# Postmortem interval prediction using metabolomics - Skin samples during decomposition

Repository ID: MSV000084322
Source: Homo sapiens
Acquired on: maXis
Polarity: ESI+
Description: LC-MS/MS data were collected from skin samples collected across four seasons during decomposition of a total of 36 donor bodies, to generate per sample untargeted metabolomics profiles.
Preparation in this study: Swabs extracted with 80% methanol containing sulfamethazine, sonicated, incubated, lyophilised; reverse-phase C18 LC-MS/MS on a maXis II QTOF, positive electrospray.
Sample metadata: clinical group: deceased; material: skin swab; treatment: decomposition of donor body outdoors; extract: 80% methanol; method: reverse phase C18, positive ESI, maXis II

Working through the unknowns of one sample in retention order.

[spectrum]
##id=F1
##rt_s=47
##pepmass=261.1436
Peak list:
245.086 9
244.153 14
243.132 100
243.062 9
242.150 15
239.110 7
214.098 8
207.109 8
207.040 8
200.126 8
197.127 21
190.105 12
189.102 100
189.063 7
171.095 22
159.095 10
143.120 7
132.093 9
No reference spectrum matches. Tentative formulas, best first: C11H21N2O5+ (score 0.75, explains 47%). If right, neutral C11H20N2O5, [M+H]+. If C11H21N2O5+: assigned ions: 243.132 C11H19N2O4+, 200.126 C10H18NO3+, 197.127 C10H17N2O2+, 189.102 C11H13N2O+. Losses from the precursor: CH2O2 + H2O to 197.127.

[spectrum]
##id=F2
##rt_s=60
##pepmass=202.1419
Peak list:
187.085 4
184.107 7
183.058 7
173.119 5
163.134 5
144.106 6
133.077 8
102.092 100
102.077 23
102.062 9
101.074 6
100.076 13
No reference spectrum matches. Tentative formulas, best first: C10H20NO3+ (score 0.34, explains 38%).

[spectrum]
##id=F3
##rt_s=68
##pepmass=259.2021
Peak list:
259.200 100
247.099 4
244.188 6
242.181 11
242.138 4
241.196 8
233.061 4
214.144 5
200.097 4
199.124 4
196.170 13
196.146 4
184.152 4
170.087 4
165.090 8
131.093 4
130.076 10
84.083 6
Ion formula probably C13H27N2O3+. This spectrum alone may not be enough to confirm it.
